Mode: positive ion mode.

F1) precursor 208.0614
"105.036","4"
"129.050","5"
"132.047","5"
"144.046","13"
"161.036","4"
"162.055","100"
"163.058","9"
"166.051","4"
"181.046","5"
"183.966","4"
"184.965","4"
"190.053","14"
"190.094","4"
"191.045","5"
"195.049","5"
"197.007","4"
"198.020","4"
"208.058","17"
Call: C10H10NO4+; most likely C10H9NO4 as [M+H]+. No structure assigned. This scan alone may not settle the call. Confidence 0.89. Retention 0.7 min.
Fragment ions: 162.055: C9H8NO2+ (CH2O2 lost) | 208.058: C10H10NO4+ (precursor)

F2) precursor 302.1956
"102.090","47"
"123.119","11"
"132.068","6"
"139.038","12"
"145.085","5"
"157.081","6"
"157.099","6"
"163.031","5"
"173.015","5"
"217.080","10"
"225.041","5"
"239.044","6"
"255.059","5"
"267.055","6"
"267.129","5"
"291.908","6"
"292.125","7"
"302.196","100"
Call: Tentative composition C15H28NO5+. This scan alone may not settle the call. Retention 0.8 min.

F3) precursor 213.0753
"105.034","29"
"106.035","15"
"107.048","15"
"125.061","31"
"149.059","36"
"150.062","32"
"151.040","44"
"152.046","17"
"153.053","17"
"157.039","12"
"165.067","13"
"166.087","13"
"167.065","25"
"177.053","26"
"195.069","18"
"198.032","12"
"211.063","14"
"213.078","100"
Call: Neutral losses: 2 H2O to 177.053, CH2O2 + H2O to 149.059. Retention 0.8 min.

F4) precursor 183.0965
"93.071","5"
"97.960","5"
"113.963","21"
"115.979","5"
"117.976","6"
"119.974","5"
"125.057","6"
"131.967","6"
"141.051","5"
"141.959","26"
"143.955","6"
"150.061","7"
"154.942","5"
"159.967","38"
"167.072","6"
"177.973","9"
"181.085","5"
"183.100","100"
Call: Reads as inorganic or metal-containing ion. This scan alone may not settle the call. Confidence 0.74. Retention 0.9 min.

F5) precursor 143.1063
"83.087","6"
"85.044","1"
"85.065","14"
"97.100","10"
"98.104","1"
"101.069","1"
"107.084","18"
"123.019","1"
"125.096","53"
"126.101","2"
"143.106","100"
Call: C8H15O2+; most likely C8H14O2 as [M+H]+. No structure assigned. This scan alone may not settle the call. Confidence 0.92. Retention 0.9 min.
Fragment ions: 85.065: C5H9O+ (C3H6O lost) | 97.100: C7H13+ (CH2O2 lost) | 125.096: C8H13O+ (H2O lost) | 143.106: C8H15O2+ (precursor)
Structure candidates for C8H14O2 [M+H]+, most likely first: gamma-Octanolactone, CCCCC1CCC(=O)O1 9% | 3,6-Octanedione, CCC(=O)CCC(=O)CC 4% | 6-methylheptane-2,5-dione, CC(=O)CCC(=O)C(C)C 3% | 3-methylheptane-2,6-dione, CC(=O)CCC(C)C(C)=O 3% | 2,5-Octanedione, CCCC(=O)CCC(C)=O 3% | not listed 78%

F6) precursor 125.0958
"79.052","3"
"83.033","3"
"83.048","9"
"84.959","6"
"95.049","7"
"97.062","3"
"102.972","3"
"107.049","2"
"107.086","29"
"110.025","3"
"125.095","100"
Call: Composition C8H13O+; not identified further. This scan alone may not settle the call. Confidence 0.94. Retention 0.9 min.
Fragment ions: 95.049: C6H7O+ (C2H6 lost) | 107.086: C8H11+ (H2O lost) | 125.095: C8H13O+ (precursor)
Structure candidates for C8H12O [M+H]+, most likely first: 2,3-Dimethyl-2-cyclohexen-1-one, CC1=C(C)C(=O)CCC1 23% | 4-methylcyclohexene-1-carbaldehyde, CC1CC=C(C=O)CC1 3% | not listed 74%

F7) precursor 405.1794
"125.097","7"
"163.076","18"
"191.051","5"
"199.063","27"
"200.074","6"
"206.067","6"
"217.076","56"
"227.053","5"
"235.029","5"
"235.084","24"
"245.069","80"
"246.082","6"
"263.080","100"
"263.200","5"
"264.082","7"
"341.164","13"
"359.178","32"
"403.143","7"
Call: Tentative composition C24H25N2O4+. This scan alone may not settle the call. Confidence 0.70. Retention 0.9 min.
Fragment ions: 163.076: C10H11O2+ | 199.063: C12H9NO2+• | 217.076: C15H9N2+ (C9H16O4 lost) | 235.084: C12H13NO4+• | 245.069: C16H9N2O+ (C8H16O3 lost) | 263.080: C16H11N2O2+ (C8H14O2 lost) | 341.164: C23H21N2O+ (CH2O2 + H2O lost)

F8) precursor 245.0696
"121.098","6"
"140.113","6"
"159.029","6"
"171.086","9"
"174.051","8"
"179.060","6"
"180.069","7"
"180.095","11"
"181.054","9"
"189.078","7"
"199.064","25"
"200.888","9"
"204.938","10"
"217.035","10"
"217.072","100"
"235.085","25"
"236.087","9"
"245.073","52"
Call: Reads as metal adduct ion. This scan alone may not settle the call. Confidence 0.83. Retention 1.0 min.

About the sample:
Organism: Homo sapiens
Mass spectrometer: maXis
Preparation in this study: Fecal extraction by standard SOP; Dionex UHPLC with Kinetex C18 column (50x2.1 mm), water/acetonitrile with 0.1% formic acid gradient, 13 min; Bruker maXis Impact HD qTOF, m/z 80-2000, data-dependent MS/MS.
Material: feces
Title: Danone fermentation study
Keywords: fecal, fermentation, fermented foods
MassIVE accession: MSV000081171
